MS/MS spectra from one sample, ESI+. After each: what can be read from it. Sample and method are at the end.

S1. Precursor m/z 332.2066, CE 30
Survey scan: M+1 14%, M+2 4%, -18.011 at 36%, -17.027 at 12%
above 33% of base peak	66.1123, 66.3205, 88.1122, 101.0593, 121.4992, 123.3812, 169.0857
Best ion formula, uncertain: C16H30NO6+. This scan alone may not settle the call. Some main peaks are unassigned, so the spectrum may be mixed. Retention time: 26.6 min.

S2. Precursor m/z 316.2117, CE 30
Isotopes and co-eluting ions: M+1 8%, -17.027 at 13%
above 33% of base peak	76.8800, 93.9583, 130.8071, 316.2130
Composition C16H30NO5+; not identified further. This scan alone may not settle the call. Some main peaks are unassigned, so the spectrum may be mixed. Retention time: 26.6 min.

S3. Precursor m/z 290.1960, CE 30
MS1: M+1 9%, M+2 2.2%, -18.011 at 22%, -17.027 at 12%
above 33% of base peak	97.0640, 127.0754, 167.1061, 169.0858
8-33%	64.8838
Best ion formula, uncertain: C14H28NO5+. This scan alone may not settle the call. Some main peaks are unassigned, so the spectrum may be mixed. Retention time: 26.6 min.

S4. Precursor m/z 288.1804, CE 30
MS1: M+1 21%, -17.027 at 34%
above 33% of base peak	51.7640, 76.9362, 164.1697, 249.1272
Best ion formula, uncertain: C14H26NO5+. This scan alone may not settle the call. Some main peaks are unassigned, so the spectrum may be mixed. Retention time: 26.6 min.

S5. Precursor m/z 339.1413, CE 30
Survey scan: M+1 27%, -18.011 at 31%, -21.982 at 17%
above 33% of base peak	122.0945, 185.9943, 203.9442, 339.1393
Best ion formula, uncertain: C15H24NaO7+. This scan alone may not settle the call. Retention time: 26.6 min.

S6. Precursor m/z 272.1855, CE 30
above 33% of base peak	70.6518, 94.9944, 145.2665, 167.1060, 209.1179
Best ion formula, uncertain: C14H26NO4+. This scan alone may not settle the call. Some main peaks are unassigned, so the spectrum may be mixed. The spectrum may be mixed. Retention time: 26.6 min.

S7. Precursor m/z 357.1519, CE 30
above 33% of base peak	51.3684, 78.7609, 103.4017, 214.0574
Best ion formula, uncertain: C15H26NaO8+. Another ion of the same compound would help confirm this. Some main peaks are unassigned, so the spectrum may be mixed. The spectrum may be mixed. Retention time: 26.6 min.

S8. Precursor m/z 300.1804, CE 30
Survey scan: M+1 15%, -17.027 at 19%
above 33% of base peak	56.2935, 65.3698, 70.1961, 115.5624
Composition C15H26NO5+; not identified further. This scan alone may not settle the call. Some main peaks are unassigned, so the spectrum may be mixed. Retention time: 26.7 min.

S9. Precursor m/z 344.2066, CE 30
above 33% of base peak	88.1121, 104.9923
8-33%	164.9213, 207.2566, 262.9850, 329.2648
Best ion formula, uncertain: C17H30NO6+. This scan alone may not settle the call. Some main peaks are unassigned, so the spectrum may be mixed. The spectrum may be mixed. Retention time: 26.7 min.

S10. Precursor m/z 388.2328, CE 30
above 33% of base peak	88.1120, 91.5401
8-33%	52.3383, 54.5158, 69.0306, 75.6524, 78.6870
Best ion formula, uncertain: C19H34NO7+. Another ion of the same compound would help confirm this. Some main peaks are unassigned, so the spectrum may be mixed. The spectrum may be mixed. Retention time: 26.7 min.

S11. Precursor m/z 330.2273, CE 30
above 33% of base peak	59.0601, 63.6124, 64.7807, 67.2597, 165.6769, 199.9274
Composition C17H32NO5+; not identified further. This scan alone may not settle the call. Some main peaks are unassigned, so the spectrum may be mixed. The spectrum may be mixed. Retention time: 26.7 min.

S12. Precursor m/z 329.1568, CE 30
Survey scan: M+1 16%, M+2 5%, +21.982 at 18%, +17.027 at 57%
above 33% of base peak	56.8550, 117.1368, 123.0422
Best ion formula, uncertain: C14H26NaO7+. Another ion of the same compound would help confirm this. Some main peaks are unassigned, so the spectrum may be mixed. Retention time: 26.7 min.

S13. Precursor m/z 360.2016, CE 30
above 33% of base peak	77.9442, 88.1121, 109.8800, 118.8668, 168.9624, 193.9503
Best ion formula, uncertain: C17H30NO7+. This scan alone may not settle the call. Some main peaks are unassigned, so the spectrum may be mixed. The spectrum may be mixed. Retention time: 26.7 min.

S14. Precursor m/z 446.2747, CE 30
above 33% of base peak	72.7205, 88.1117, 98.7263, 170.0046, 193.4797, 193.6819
Best ion formula, uncertain: C22H40NO8+. Another ion of the same compound would help confirm this. Some main peaks are unassigned, so the spectrum may be mixed. The spectrum may be mixed. Retention time: 26.7 min.

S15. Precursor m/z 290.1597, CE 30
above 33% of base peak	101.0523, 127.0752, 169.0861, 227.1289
Best ion formula, uncertain: C13H24NO6+. (p = 0.74) The spectrum may be mixed. Retention time: 26.7 min.
Chance of each structure for C13H23NO6 [M+H]+: 0.18 diethyl 2-[(2S)-4-methyl-1-nitropentan-2-yl]propanedioate, CCOC(=O)C(C(=O)OCC)C(CC(C)C)C[N+](=O)[O-]; 0.82 something else
Peaks: 169.0861: C9H13O3+; 127.0752: C7H11O2+

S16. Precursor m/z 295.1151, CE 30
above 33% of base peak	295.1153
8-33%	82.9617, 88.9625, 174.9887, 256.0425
Best ion formula, uncertain: C13H20NaO6+. Another ion of the same compound would help confirm this. The spectrum may be mixed. Retention time: 26.7 min.

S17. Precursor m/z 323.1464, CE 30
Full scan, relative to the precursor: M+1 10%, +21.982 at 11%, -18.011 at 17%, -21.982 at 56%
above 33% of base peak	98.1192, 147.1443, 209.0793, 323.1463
Composition C15H24NaO6+; not identified further. Another ion of the same compound would help confirm this. Retention time: 26.7 min.

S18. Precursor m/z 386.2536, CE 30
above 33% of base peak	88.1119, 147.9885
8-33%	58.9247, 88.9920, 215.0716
Best ion formula, uncertain: C20H36NO6+. This scan alone may not settle the call. The spectrum may be mixed. Retention time: 26.7 min.

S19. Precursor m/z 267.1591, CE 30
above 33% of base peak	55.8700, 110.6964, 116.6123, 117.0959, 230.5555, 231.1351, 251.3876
Best ion formula, uncertain: C15H23O4+. This scan alone may not settle the call. Some main peaks are unassigned, so the spectrum may be mixed. The spectrum may be mixed. Retention time: 26.7 min.

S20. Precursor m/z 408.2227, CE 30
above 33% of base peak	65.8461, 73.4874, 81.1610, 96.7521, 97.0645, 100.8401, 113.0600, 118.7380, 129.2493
Best ion formula, uncertain: C18H34NO9+. Another ion of the same compound would help confirm this. Some main peaks are unassigned, so the spectrum may be mixed. The spectrum may be mixed. Retention time: 26.7 min.

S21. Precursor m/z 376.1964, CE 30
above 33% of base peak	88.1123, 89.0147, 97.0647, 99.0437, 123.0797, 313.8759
Best ion formula, uncertain: C17H30NO8+. This scan alone may not settle the call. (p = 0.84) The spectrum may be mixed. Retention time: 26.7 min.
Peaks: 123.0797: C8H11O+; 99.0437: C5H7O2+; 97.0647: C6H9O+

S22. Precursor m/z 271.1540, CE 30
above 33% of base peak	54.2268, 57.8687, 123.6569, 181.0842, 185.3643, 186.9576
Best ion formula, uncertain: C14H23O5+. Another ion of the same compound would help confirm this. Some main peaks are unassigned, so the spectrum may be mixed. The spectrum may be mixed. Retention time: 26.7 min.

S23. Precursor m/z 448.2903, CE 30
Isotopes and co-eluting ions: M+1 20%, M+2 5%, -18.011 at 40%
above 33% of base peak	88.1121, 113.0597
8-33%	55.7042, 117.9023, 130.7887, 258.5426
Composition C22H42NO8+; not identified further. This scan alone may not settle the call. (p = 0.91). Retention time: 26.7 min.
Peaks: 113.0597: C6H9O2+

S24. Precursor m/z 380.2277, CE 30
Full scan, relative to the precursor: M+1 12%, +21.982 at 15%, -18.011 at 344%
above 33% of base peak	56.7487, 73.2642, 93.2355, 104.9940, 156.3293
Composition C17H34NO8+; not identified further. This scan alone may not settle the call. Some main peaks are unassigned, so the spectrum may be mixed. Retention time: 26.7 min.

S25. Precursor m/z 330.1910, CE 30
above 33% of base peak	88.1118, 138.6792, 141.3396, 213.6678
Best ion formula, uncertain: C16H28NO6+. This scan alone may not settle the call. Some main peaks are unassigned, so the spectrum may be mixed. The spectrum may be mixed. Retention time: 26.7 min.

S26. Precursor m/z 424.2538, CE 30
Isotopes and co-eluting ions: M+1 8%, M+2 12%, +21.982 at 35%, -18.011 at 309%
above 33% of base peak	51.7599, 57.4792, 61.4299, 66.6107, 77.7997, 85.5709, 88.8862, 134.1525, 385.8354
Best ion formula, uncertain: C19H38NO9+. Another ion of the same compound would help confirm this. Some main peaks are unassigned, so the spectrum may be mixed. Retention time: 26.7 min.

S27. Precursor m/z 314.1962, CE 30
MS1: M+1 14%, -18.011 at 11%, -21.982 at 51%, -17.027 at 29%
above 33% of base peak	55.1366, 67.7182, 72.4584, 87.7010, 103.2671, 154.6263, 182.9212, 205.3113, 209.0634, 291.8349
Best ion formula, uncertain: C16H28NO5+. Another ion of the same compound would help confirm this. Some main peaks are unassigned, so the spectrum may be mixed. Retention time: 26.7 min.

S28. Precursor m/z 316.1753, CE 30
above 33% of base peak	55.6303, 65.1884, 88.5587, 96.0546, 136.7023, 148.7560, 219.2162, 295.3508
Best ion formula, uncertain: C15H26NO6+. This scan alone may not settle the call. Some main peaks are unassigned, so the spectrum may be mixed. The spectrum may be mixed. Retention time: 26.7 min.

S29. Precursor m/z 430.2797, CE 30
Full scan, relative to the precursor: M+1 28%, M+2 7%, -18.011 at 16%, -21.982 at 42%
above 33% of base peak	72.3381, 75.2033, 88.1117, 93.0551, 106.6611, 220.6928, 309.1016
Best ion formula, uncertain: C22H40NO7+. Another ion of the same compound would help confirm this. Some main peaks are unassigned, so the spectrum may be mixed. Retention time: 26.7 min.

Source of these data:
MS platform: Thermo Orbitrap ID-X Tribrid
Run details: run type: pooled QC; method: positive mode lipidomics, C18; material: Worms; chromatography: Reversed phase; Thermo Accucore Vanquish C18+ UHPLC (100 x 2.1mm, 1.5um)
Data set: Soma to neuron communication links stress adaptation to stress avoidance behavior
